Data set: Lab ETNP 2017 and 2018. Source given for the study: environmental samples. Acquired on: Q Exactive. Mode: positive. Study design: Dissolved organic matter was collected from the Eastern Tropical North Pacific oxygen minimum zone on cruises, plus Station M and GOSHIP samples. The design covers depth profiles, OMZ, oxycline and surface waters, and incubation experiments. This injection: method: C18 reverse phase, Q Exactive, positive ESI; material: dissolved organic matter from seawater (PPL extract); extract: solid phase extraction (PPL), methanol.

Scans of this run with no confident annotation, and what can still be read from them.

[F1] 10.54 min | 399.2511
peak 79.055 4 = C6H7+ / peak 81.070 12 = C6H9+ / peak 83.086 29 = C6H11+ / peak 93.070 7 = C7H9+ / peak 95.085 11 = C7H11+ / peak 98.984 15 = H4O4P+ / peak 101.096 36 = C6H13O+ / peak 107.086 8 = C8H11+ / peak 109.065 5 = C7H9O+ / peak 109.101 10 = C8H13+ / peak 111.080 5 = C7H11O+ / peak 119.086 7 = C9H11+ / peak 121.101 10 / peak 133.101 8 = C10H13+ / peak 135.117 4 = C10H15+ / peak 143.010 19 = C2H8O5P+ / peak 145.101 8 = C11H13+ / peak 147.081 4 = C10H11O+ / peak 147.117 10 = C11H15+ / peak 149.096 7 = C10H13O+ / peak 149.133 4 = C11H17+ / peak 157.101 4 = C12H13+ / peak 159.117 6 = C12H15+ / peak 173.133 6 = C13H17+ / peak 183.117 6 = C14H15+ / peak 185.133 4 = C14H17+ / peak 187.111 5 = C13H15O+ / peak 187.148 5 = C14H19+ / peak 199.073 100 = C6H16O5P+ / peak 211.111 5 / peak 211.149 5 = C16H19+ / peak 296.295 9 / peak 299.162 29 = C12H28O6P+ / peak 381.242 10 / peak 381.315 4 / peak 399.254 12 = precursor
Annotation: [M+H]+ of C18H39O7P, probably Tri(butoxyethyl)phosphate, CCCCOCCOP(=O)(OCCOCCCC)OCCOCCCC. Class: Organic phosphoric acids and derivatives. Confidence 0.86.
Chance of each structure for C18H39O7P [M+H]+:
- 0.86 Tri(butoxyethyl)phosphate, CCCCOCCOP(=O)(OCCOCCCC)OCCOCCCC
- 0.14 not listed

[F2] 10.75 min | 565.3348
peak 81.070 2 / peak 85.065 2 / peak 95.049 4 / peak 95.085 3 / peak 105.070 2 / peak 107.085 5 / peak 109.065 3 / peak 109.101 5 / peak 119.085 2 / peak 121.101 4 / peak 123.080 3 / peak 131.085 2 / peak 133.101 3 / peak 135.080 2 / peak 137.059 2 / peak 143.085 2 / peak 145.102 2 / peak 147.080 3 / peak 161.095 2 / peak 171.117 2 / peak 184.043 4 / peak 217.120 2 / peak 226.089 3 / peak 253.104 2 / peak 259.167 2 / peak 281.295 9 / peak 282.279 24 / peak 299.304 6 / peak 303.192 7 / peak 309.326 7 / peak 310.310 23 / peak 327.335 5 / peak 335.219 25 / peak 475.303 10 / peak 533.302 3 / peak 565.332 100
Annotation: C29H50NaO9+; most likely C29H50O9 as [M+Na]+. No structure assigned.

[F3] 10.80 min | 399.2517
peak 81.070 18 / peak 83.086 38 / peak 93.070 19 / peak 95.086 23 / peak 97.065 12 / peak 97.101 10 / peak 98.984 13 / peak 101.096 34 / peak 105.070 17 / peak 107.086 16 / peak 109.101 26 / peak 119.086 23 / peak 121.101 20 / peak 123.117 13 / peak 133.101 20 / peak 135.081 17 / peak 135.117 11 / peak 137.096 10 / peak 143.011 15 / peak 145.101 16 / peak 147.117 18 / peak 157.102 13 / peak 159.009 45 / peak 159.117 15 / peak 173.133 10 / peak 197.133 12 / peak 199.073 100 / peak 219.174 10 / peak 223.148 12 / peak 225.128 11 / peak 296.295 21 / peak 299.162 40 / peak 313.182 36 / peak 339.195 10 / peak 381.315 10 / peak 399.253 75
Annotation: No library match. Formula: undetermined. Small ions: 173.133 C13H17+, 159.117 C12H15+, 147.117 C11H15+, 145.101 C11H13+, 137.096 C9H13O+, 135.117 C10H15+, 133.101 C10H13+, 123.117 C9H15+, 119.086 C9H11+, 109.101 C8H13+, 107.086 C8H11+, 105.070 C8H9+, 101.096 C6H13O+, 97.101 C7H13+, 97.065 C6H9O+, 95.086 C7H11+, 93.070 C7H9+, 83.086 C6H11+, 81.070 C6H9+.
